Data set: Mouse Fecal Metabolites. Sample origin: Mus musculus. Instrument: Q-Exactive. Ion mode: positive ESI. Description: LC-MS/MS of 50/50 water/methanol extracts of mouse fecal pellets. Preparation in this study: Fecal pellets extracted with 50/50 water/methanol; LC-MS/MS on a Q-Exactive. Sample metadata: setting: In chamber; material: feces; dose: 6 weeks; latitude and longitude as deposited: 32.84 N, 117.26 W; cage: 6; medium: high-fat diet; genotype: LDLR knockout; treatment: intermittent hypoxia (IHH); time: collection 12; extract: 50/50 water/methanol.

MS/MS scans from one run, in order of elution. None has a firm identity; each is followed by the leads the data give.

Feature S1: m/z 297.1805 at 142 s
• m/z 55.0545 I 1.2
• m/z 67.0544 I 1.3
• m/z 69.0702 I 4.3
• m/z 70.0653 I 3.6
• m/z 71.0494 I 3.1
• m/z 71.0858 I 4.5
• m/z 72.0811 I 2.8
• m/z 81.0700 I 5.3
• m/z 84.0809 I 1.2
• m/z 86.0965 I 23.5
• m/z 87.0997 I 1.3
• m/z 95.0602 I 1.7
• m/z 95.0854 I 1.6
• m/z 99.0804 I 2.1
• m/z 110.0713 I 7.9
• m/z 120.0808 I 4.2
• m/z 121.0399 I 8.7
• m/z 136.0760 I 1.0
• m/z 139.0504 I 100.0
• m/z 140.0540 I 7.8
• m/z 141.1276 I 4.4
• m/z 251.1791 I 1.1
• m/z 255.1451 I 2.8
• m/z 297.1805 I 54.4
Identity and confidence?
Ion formula probably C15H25N2O4+. This ion alone may not settle the call. (p = 0.80).
Peak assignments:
- 297.1805 = precursor
- 141.1276 = C9H17O+
- 139.0504 = C6H7N2O2+
- 121.0399 = C6H5N2O+
- 120.0808 = C8H10N+
- 86.0965 = C5H12N+
- 81.0700 = C6H9+
- 71.0858 = C5H11+
- 69.0702 = C5H9+

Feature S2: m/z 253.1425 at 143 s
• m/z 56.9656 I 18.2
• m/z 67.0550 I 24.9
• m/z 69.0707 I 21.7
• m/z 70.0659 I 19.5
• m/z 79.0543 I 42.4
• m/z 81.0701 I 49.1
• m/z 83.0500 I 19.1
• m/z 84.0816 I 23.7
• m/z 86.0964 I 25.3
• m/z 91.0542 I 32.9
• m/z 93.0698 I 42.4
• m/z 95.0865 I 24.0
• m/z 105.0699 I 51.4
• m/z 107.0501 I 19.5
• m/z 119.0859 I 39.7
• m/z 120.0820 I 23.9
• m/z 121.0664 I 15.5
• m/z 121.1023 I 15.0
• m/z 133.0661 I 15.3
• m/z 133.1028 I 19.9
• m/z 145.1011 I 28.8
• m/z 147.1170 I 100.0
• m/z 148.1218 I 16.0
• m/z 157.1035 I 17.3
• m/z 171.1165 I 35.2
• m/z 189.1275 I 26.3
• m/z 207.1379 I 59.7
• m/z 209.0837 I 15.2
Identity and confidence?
Losses from the precursor: CH2O2 to 207.1379, CH2O2 + H2O to 189.1275. Small ions: 147.1170 C11H15+, 145.1011 C11H13+, 120.0820 C8H10N+, 119.0859 C9H11+, 107.0501 C7H7O+, 105.0699 C8H9+, 95.0865 C7H11+, 93.0698 C7H9+, 91.0542 C7H7+, 86.0964 C5H12N+, 84.0816 C5H10N+, 83.0500 C5H7O+, 81.0701 C6H9+, 79.0543 C6H7+, 70.0659 C4H8N+, 69.0707 C5H9+, 67.0550 C5H7+. Formula: undetermined. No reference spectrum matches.

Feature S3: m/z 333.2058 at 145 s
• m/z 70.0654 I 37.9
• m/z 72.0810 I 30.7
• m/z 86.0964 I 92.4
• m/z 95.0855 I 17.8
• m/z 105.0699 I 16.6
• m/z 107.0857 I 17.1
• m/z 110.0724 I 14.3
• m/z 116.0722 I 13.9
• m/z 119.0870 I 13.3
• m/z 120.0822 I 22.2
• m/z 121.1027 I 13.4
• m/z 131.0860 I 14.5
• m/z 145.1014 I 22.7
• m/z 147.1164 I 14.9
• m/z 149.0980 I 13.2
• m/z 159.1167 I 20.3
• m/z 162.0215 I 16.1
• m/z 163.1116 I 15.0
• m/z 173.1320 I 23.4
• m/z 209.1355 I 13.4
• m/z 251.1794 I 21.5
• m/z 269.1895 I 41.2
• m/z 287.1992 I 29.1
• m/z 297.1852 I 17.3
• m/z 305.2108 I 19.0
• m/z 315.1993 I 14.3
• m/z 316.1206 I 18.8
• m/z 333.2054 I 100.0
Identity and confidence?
Losses from the precursor: CO to 305.2108, 2 H2O to 297.1852, CH2O2 to 287.1992, CH2O2 + H2O to 269.1895. Small ions: 159.1167 C12H15+, 145.1014 C11H13+, 131.0860 C10H11+, 107.0857 C8H11+, 105.0699 C8H9+, 95.0855 C7H11+, 86.0964 C5H12N+, 72.0810 C4H10N+, 70.0654 C4H8N+. Formula: undetermined. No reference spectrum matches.

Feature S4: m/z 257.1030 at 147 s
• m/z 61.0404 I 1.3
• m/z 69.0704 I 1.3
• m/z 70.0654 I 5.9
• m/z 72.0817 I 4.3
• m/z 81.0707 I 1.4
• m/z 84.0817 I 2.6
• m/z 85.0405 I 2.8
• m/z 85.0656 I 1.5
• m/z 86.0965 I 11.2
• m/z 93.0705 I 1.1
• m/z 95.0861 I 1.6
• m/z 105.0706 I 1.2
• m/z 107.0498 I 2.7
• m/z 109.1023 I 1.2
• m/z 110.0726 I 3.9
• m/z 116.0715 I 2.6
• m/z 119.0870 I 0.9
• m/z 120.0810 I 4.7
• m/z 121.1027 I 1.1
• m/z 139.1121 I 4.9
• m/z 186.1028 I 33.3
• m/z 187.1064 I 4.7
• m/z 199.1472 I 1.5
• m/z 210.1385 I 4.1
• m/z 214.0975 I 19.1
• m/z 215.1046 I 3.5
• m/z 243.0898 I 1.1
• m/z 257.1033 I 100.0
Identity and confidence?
Likely Lumiflavin, Cc1cc2nc3c(O)nc(=O)nc-3n(C)c2cc1C (C13H12N4O2, [M+H]+). Likely class: Pteridines and derivatives. (p = 0.78).
Peak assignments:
- 257.1033 = precursor
- 215.1046 = C12H13N3O+•
- 214.0975 = C12H12N3O+ (HNCO lost)
- 186.1028 = C11H12N3+ (C2HNO2 lost)
- 120.0810 = C8H10N+
- 107.0498 = C7H7O+
- 85.0656 = C5H9O+
- 85.0405 = C3H5N2O+
- 81.0707 = C6H9+
- 70.0654 = C4H8N+
Ranked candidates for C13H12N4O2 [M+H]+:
- Lumiflavin, Cc1cc2nc3c(O)nc(=O)nc-3n(C)c2cc1C 0.78
- not listed 0.22

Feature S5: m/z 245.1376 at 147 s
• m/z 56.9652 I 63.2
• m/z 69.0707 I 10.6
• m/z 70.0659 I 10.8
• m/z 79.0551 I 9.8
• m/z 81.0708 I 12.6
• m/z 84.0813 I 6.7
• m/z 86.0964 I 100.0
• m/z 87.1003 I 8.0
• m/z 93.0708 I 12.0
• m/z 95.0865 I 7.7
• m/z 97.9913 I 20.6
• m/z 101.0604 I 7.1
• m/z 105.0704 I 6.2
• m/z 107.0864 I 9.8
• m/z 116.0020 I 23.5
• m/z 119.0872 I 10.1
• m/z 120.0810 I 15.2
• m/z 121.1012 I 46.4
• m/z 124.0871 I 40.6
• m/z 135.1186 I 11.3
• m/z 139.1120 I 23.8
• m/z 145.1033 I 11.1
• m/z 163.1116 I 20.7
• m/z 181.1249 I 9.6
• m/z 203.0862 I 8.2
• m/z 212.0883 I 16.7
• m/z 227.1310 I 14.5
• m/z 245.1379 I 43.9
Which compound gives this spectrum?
Small ions: 121.1012 C9H13+, 120.0810 C8H10N+, 107.0864 C8H11+, 105.0704 C8H9+, 101.0604 C5H9O2+, 95.0865 C7H11+, 93.0708 C7H9+, 86.0964 C5H12N+, 84.0813 C5H10N+, 81.0708 C6H9+, 79.0551 C6H7+, 70.0659 C4H8N+, 69.0707 C5H9+. Formula: undetermined. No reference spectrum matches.

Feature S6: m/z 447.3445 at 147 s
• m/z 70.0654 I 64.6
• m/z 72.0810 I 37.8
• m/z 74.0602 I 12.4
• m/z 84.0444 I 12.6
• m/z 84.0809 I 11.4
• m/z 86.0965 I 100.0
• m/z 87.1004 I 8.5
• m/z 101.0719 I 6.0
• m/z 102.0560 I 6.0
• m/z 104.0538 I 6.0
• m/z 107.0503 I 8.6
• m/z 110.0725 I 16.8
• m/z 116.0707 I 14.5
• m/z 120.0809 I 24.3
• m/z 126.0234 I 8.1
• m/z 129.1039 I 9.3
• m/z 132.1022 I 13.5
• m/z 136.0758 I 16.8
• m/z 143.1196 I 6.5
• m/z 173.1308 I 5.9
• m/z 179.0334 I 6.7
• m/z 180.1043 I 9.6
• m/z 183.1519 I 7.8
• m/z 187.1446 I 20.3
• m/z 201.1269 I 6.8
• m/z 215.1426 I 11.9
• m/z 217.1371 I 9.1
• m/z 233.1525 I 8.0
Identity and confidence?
Small ions: 120.0809 C8H10N+, 116.0707 C5H10NO2+, 107.0503 C7H7O+, 102.0560 C4H8NO2+, 101.0719 C4H9N2O+, 86.0965 C5H12N+, 84.0809 C5H10N+, 84.0444 C4H6NO+, 74.0602 C3H8NO+, 72.0810 C4H10N+, 70.0654 C4H8N+. Formula: undetermined. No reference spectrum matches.

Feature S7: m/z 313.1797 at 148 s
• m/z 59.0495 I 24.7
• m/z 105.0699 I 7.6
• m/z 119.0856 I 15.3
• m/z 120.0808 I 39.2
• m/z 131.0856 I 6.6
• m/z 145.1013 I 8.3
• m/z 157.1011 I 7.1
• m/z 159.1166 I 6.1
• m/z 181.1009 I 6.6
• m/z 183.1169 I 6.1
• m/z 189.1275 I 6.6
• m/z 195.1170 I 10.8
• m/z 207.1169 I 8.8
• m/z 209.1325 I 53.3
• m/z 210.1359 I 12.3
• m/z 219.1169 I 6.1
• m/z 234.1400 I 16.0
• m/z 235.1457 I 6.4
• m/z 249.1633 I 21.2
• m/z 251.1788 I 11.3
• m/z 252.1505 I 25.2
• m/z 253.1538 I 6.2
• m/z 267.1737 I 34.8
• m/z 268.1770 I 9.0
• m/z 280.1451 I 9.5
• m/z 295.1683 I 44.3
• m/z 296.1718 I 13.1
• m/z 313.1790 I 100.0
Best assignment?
Losses from the precursor: H2O to 295.1683, CH2O2 to 267.1737, CH2O2 + H2O to 249.1633. Small ions: 159.1166 C12H15+, 157.1011 C12H13+, 145.1013 C11H13+, 131.0856 C10H11+, 120.0808 C8H10N+, 119.0856 C9H11+, 105.0699 C8H9+, 59.0495 C3H7O+. Formula: undetermined. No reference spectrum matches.

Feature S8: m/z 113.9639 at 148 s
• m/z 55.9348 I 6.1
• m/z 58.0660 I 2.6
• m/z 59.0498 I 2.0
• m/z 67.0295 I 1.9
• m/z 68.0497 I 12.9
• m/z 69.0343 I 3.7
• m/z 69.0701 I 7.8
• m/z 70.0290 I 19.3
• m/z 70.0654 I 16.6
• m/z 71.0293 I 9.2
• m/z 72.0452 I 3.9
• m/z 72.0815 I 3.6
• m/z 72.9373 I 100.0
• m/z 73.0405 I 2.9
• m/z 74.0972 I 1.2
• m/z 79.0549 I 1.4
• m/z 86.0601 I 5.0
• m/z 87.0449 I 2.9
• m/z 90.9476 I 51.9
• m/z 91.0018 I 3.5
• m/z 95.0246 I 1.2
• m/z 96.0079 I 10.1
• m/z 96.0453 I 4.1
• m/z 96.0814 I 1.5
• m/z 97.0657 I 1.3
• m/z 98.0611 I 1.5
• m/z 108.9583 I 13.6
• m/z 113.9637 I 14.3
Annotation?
Likely iron adduct ion: FeC2H4NO+. (p = 0.97)

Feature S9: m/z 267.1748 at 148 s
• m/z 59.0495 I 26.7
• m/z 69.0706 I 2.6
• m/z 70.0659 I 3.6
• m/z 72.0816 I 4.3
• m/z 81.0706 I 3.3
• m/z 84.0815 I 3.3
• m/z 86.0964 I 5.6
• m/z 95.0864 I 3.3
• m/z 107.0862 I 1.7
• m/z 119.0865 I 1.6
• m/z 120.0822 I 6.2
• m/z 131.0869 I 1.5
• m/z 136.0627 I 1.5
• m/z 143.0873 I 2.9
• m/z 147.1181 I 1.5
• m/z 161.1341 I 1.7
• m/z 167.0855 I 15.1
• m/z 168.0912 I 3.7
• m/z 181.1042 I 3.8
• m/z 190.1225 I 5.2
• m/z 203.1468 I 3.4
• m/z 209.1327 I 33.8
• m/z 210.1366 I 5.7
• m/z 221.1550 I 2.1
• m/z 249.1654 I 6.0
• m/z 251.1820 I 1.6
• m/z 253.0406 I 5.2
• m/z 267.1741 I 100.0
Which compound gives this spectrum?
Losses from the precursor: H2O to 249.1654. Small ions: 107.0862 C8H11+, 95.0864 C7H11+, 86.0964 C5H12N+, 81.0706 C6H9+, 72.0816 C4H10N+, 69.0706 C5H9+, 59.0495 C3H7O+. Formula: undetermined. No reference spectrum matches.

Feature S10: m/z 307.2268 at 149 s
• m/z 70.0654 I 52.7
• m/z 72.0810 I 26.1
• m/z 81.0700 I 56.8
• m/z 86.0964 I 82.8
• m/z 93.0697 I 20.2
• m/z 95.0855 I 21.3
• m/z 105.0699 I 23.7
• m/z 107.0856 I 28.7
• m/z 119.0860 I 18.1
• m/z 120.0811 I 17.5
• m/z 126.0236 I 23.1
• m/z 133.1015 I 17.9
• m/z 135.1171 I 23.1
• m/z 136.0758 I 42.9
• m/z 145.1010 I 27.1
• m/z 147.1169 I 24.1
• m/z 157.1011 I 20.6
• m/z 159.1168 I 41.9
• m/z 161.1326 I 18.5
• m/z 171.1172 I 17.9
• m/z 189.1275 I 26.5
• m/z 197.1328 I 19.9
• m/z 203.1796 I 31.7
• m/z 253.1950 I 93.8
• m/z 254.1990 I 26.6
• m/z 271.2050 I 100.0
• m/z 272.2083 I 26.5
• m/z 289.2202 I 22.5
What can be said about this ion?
Losses from the precursor: 2 H2O to 271.2050, 3 H2O to 253.1950. Small ions: 161.1326 C12H17+, 159.1168 C12H15+, 147.1169 C11H15+, 145.1010 C11H13+, 135.1171 C10H15+, 133.1015 C10H13+, 119.0860 C9H11+, 107.0856 C8H11+, 105.0699 C8H9+, 95.0855 C7H11+, 93.0697 C7H9+, 86.0964 C5H12N+, 81.0700 C6H9+, 72.0810 C4H10N+, 70.0654 C4H8N+. Formula: undetermined. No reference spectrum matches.

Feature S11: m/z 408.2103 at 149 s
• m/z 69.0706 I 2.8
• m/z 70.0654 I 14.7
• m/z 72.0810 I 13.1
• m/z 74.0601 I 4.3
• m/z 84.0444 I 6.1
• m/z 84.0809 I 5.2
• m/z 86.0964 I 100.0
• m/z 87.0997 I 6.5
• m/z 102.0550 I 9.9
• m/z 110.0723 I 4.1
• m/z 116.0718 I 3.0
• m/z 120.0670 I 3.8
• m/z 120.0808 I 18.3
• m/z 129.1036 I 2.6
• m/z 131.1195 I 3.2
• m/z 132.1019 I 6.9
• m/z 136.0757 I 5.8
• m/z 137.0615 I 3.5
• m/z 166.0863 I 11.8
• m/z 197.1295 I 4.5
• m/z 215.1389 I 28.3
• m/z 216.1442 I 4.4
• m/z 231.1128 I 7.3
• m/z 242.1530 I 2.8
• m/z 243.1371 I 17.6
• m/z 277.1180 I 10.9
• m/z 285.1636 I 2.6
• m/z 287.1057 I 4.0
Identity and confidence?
Tentatively Ile-Glu-Phe, CCC(C)C(N)C(=O)NC(CCC(=O)O)C(=O)NC(Cc1ccccc1)C(=O)O or a related isomer (C20H29N3O6, [M+H]+). (p = 0.52).
Peak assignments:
- 277.1180 = C14H17N2O4+
- 243.1371 = C16H19O2+
- 231.1128 = C13H15N2O2+
- 215.1389 = C10H19N2O3+
- 197.1295 = C10H17N2O2+
- 166.0863 = C9H12NO2+
- 136.0757 = C8H10NO+
- 132.1019 = C6H14NO2+
- 120.0808 = C8H10N+
- 102.0550 = C4H8NO2+
- 86.0964 = C5H12N+
- 84.0809 = C5H10N+
- 84.0444 = C4H6NO+
- 74.0601 = C3H8NO+
- 72.0810 = C4H10N+
- 70.0654 = C4H8N+
Ranked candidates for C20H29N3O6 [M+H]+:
- Ile-Glu-Phe, CCC(C)C(N)C(=O)NC(CCC(=O)O)C(=O)NC(Cc1ccccc1)C(=O)O 0.34
- Leu-Glu-Phe, CC(C)CC(N)C(=O)NC(CCC(=O)O)C(=O)NC(Cc1ccccc1)C(=O)O 0.09
- Glu-Ile-Phe, CCC(C)C(NC(=O)C(N)CCC(=O)O)C(=O)NC(Cc1ccccc1)C(=O)O 0.04
- not listed 0.53

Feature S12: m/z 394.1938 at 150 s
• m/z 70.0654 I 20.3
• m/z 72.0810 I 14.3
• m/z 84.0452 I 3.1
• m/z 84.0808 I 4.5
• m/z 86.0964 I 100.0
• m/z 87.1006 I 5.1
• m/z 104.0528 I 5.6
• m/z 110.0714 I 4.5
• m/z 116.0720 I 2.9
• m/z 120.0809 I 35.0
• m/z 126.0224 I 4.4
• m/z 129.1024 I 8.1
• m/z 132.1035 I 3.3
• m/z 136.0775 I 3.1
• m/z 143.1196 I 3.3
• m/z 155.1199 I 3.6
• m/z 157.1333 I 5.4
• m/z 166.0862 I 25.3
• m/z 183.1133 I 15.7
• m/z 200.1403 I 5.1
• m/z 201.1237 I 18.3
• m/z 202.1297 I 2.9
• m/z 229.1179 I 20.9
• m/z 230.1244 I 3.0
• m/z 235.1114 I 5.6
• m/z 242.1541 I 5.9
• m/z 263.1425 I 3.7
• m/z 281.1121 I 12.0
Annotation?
C19H28N3O6+; most likely C19H27N3O6 as [M+H]+. No structure assigned. (p = 0.97).
Peak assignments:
- 281.1121 = C13H17N2O5+
- 242.1541 = C16H20NO+
- 235.1114 = C17H15O+
- 229.1179 = C10H17N2O4+
- 201.1237 = C9H17N2O3+
- 200.1403 = C9H18N3O2+
- 183.1133 = C9H15N2O2+
- 166.0862 = C9H12NO2+
- 157.1333 = C8H17N2O+
- 129.1024 = C6H13N2O+
- 120.0809 = C8H10N+
- 110.0714 = C5H8N3+
- 86.0964 = C5H12N+
- 84.0808 = C5H10N+
- 72.0810 = C4H10N+
- 70.0654 = C4H8N+
Ranked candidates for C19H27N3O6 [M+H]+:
- Ile-Asp-Phe, CCC(C)C(N)C(=O)NC(CC(=O)O)C(=O)NC(Cc1ccccc1)C(=O)O 0.30
- Leu-Asp-Phe, CC(C)CC(N)C(=O)NC(CC(=O)O)C(=O)NC(Cc1ccccc1)C(=O)O 0.12
- not listed 0.58

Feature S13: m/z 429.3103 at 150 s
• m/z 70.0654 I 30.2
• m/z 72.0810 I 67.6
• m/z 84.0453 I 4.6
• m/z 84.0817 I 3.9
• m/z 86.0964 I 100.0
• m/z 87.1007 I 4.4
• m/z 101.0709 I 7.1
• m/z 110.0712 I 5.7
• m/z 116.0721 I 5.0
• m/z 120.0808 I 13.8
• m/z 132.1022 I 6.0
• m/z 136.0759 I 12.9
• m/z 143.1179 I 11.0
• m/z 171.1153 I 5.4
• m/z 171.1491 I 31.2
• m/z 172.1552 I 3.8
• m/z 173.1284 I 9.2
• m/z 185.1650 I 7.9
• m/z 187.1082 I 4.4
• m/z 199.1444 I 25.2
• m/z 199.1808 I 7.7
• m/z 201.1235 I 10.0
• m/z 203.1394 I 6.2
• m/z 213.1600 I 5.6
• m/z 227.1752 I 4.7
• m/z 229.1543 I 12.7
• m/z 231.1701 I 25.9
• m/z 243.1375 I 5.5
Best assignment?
Ion formula probably C21H41N4O5+. This scan alone may not settle the call. (p = 0.56).
Peak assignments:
- 231.1701 = C11H23N2O3+
- 229.1543 = C11H21N2O3+
- 227.1752 = C12H23N2O2+
- 213.1600 = C11H21N2O2+
- 203.1394 = C9H19N2O3+
- 201.1235 = C9H17N2O3+
- 199.1808 = C11H23N2O+
- 199.1444 = C10H19N2O2+
- 187.1082 = C8H15N2O3+
- 185.1650 = C10H21N2O+
- 173.1284 = C8H17N2O2+
- 171.1491 = C9H19N2O+
- 143.1179 = C7H15N2O+
- 136.0759 = C8H10NO+
- 132.1022 = C6H14NO2+
- 120.0808 = C8H10N+
- 110.0712 = C5H8N3+
- 101.0709 = C4H9N2O+
- 86.0964 = C5H12N+
- 84.0453 = C4H6NO+
- 72.0810 = C4H10N+
- 70.0654 = C4H8N+

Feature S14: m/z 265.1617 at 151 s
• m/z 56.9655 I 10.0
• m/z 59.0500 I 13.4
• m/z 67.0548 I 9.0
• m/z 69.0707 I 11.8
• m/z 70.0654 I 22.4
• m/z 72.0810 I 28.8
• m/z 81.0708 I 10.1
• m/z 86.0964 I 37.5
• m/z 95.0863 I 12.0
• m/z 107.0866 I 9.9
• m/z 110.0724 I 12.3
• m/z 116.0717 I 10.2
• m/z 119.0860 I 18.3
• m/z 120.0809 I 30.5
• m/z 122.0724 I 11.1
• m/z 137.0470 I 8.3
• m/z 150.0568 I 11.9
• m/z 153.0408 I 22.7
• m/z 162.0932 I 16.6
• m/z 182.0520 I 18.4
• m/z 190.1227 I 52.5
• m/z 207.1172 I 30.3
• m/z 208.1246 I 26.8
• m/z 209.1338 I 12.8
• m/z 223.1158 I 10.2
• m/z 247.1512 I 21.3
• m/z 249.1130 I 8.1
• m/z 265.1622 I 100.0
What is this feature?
Losses from the precursor: H2O to 247.1512, C3H6 to 223.1158. Small ions: 119.0860 C9H11+, 107.0866 C8H11+, 95.0863 C7H11+, 86.0964 C5H12N+, 81.0708 C6H9+, 69.0707 C5H9+, 67.0548 C5H7+, 59.0500 C3H7O+. Formula: undetermined. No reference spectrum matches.

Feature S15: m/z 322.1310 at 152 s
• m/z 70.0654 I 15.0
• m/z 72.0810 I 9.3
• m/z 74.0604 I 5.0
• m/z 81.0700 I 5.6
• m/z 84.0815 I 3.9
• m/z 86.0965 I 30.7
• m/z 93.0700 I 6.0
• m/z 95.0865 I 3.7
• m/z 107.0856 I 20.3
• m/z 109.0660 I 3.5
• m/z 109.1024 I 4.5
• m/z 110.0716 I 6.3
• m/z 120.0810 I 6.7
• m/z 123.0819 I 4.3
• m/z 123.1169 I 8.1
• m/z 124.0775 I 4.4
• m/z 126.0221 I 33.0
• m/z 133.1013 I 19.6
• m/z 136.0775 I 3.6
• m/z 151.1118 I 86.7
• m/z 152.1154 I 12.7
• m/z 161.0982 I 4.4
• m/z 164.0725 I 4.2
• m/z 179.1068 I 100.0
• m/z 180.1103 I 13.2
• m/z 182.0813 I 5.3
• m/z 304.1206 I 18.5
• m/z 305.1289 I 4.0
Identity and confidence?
Ion formula probably C13H24NO6S+. (p = 0.73).
Peak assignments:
- 304.1206 = C13H22NO5S+ (H2O lost)
- 182.0813 = C9H12NO3+
- 179.1068 = C11H15O2+
- 151.1118 = C10H15O+
- 133.1013 = C10H13+
- 126.0221 = C2H8NO3S+
- 123.1169 = C9H15+
- 120.0810 = C8H10N+
- 109.1024 = C8H13+
- 107.0856 = C8H11+
- 93.0700 = C7H9+
- 86.0965 = C5H12N+
- 81.0700 = C6H9+
- 74.0604 = C3H8NO+
- 72.0810 = C4H10N+
- 70.0654 = C4H8N+
